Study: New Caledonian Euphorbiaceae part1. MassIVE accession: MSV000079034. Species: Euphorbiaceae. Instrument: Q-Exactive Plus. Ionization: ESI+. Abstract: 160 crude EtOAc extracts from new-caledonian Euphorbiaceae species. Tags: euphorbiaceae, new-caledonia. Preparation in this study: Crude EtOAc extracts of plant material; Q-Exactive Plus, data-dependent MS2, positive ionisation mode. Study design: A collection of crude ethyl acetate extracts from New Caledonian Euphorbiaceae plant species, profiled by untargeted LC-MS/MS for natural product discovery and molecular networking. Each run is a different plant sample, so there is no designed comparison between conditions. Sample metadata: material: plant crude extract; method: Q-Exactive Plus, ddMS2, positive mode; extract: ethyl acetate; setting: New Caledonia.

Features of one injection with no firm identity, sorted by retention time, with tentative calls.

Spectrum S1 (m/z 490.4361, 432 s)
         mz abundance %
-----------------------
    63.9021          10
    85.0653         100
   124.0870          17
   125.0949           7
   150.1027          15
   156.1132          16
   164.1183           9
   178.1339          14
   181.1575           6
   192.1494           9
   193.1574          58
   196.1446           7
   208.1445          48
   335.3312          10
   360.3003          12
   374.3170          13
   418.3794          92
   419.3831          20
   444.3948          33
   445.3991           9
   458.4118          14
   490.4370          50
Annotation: Fragments with one fitting formula: 164.1183 C9H14N3+, 156.1132 C7H14N3O+, 150.1027 C8H12N3+, 124.0870 C6H10N3+, 85.0653 C5H9O+. No confident formula. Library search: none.

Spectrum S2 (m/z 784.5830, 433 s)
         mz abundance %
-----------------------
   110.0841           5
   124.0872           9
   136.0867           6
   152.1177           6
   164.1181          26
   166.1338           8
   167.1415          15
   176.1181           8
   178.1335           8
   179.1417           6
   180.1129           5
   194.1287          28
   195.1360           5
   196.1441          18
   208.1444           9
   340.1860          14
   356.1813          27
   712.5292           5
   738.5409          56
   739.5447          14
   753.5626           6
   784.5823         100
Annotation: Fragments with one fitting formula: 166.1338 C9H16N3+, 164.1181 C9H14N3+, 152.1177 C8H14N3+, 136.0867 C7H10N3+, 124.0872 C6H10N3+. No confident formula. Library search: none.

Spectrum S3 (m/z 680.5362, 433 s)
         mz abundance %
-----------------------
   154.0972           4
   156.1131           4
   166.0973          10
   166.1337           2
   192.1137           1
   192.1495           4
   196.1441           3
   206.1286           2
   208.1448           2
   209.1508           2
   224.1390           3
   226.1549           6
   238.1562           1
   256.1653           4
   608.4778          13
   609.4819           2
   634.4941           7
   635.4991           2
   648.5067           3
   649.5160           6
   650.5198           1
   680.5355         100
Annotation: Fragments with one fitting formula: 166.1337 C9H16N3+, 166.0973 C8H12N3O+, 156.1131 C7H14N3O+, 154.0972 C7H12N3O+. No confident formula. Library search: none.
